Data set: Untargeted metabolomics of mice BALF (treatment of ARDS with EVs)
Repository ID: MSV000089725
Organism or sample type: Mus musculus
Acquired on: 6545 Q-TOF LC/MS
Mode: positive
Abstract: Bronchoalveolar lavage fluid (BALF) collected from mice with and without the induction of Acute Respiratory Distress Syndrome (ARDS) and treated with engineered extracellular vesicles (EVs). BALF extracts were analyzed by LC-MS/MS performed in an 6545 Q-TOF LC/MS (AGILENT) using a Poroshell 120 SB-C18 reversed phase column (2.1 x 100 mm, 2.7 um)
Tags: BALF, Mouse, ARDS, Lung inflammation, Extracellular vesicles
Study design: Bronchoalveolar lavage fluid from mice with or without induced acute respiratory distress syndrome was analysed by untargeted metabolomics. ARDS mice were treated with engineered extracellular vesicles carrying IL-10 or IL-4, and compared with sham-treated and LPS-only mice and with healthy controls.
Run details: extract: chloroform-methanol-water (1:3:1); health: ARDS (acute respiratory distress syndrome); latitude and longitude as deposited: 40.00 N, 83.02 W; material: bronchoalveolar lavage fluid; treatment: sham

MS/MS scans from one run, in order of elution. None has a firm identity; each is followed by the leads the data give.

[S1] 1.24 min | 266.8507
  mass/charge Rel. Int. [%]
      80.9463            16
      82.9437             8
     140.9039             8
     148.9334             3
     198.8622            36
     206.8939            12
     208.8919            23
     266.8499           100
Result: Reads as inorganic or metal-containing ion. Confidence 0.80.

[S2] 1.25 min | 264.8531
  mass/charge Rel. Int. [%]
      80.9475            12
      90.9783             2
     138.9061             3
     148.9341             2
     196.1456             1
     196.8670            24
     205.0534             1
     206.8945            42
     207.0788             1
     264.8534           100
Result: Reads as inorganic or metal-containing ion. Confidence 0.80.

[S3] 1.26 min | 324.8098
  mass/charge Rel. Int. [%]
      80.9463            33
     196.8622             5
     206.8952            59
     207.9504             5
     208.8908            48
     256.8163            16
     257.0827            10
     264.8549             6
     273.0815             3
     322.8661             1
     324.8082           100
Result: Reads as inorganic or metal-containing ion. Confidence 0.80.

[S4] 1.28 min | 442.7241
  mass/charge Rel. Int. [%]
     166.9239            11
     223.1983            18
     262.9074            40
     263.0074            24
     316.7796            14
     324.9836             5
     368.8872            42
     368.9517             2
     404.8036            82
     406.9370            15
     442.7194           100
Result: Reads as inorganic or metal-containing ion. Confidence 0.65.

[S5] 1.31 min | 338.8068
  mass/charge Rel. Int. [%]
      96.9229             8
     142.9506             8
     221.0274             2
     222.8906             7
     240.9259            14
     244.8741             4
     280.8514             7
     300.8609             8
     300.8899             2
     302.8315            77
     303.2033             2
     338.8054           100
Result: Reads as inorganic or metal-containing ion. Confidence 0.80.

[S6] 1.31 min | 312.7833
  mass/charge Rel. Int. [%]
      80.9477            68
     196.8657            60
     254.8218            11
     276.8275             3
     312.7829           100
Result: Likely salt cluster ion: Cl5Na6+. Confidence 0.91.

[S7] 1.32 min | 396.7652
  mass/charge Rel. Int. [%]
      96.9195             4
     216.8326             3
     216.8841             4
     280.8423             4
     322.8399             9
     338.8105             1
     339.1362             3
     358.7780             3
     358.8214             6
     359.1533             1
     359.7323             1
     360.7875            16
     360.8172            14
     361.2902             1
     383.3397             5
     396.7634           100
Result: Reads as inorganic or metal-containing ion. Confidence 0.65.

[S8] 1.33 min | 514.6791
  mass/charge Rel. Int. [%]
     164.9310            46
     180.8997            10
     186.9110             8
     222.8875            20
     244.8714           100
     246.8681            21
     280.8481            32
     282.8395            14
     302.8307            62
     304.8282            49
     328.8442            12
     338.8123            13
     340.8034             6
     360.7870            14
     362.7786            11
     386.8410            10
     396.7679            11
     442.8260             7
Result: Reads as inorganic or metal-containing ion. Confidence 0.80.

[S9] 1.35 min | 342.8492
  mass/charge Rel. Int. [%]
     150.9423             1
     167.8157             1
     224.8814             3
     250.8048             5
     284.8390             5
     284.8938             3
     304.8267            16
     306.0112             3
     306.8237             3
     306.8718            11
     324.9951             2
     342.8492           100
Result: Reads as inorganic or metal-containing ion. This scan alone may not settle the call. Confidence 0.61.

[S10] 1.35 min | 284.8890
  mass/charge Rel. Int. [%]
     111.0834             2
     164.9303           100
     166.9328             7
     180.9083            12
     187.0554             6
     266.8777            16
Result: Reads as inorganic or metal-containing ion. Confidence 0.80.

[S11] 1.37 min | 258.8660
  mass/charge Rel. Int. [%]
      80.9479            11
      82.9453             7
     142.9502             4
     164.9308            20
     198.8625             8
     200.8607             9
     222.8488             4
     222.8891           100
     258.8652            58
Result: Reads as inorganic or metal-containing ion. Confidence 0.80.

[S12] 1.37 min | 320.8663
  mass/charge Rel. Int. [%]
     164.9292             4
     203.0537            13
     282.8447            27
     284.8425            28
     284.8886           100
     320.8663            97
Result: Reads as inorganic or metal-containing ion. Confidence 0.80.

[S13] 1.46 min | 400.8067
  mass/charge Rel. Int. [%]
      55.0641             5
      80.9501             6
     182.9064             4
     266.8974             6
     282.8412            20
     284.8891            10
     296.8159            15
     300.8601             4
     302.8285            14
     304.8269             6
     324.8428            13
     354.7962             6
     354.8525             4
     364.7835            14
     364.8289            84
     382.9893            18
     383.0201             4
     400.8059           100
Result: Reads as inorganic or metal-containing ion. Confidence 0.65.

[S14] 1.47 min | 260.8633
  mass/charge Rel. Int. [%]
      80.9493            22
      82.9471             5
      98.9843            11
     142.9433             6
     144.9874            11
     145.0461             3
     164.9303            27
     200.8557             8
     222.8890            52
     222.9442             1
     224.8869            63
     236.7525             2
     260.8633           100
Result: Reads as inorganic or metal-containing ion. Confidence 0.80.

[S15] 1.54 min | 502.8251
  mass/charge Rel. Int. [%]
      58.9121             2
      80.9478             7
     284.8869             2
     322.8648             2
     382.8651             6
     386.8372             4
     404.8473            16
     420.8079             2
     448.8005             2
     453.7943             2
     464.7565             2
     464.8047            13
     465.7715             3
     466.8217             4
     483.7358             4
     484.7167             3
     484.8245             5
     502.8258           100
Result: Reads as inorganic or metal-containing ion. Confidence 0.65.

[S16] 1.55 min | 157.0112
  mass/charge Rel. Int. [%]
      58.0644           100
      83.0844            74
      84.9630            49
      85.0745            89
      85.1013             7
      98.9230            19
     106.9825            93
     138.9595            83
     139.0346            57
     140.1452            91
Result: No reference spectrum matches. No formula scored well.

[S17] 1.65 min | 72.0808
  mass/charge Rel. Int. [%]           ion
      55.0541           100       C4H7+
      56.0494             7      C3H6N+
      57.0573            24
      72.0808            46 C4H10N+ (precursor)
Result: The ion is C4H10N+. Confidence 0.92.

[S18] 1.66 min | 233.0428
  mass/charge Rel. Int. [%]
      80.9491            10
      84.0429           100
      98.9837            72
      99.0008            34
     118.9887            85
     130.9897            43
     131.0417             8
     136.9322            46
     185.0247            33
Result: Ion C5H14O8P+, likely [M+H]+ of C5H13O8P; structure open.

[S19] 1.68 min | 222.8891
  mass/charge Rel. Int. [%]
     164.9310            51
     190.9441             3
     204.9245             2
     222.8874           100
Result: Reads as inorganic or metal-containing ion. This scan alone may not settle the call. Confidence 0.78.

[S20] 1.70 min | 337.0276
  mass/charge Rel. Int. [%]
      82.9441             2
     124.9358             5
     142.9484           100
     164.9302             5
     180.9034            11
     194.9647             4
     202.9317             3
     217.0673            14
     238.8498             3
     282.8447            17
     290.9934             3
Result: Reads as inorganic or metal-containing ion. Confidence 0.80.

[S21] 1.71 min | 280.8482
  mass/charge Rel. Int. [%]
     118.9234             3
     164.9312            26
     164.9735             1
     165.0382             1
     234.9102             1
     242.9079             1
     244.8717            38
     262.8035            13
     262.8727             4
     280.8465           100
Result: Reads as inorganic or metal-containing ion. Confidence 0.65.

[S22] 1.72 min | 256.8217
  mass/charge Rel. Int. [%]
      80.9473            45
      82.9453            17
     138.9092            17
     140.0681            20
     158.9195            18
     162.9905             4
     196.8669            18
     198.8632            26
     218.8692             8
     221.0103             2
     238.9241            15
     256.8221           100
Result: Reads as inorganic or metal-containing ion. Confidence 0.80.

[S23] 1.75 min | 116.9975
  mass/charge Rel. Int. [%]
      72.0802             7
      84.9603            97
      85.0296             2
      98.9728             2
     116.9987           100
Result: Reads as inorganic or metal-containing ion. Confidence 0.80.

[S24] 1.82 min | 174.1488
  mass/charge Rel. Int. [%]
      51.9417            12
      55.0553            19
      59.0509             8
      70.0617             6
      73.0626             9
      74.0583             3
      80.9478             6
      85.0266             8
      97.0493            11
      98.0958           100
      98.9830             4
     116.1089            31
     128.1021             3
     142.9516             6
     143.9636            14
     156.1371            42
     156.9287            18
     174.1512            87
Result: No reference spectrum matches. No formula scored well. Mass differences fit H2O to 156.1371.

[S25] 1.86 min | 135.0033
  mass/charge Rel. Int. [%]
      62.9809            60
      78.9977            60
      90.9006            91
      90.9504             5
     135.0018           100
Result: Reads as inorganic or metal-containing ion. Confidence 0.65.
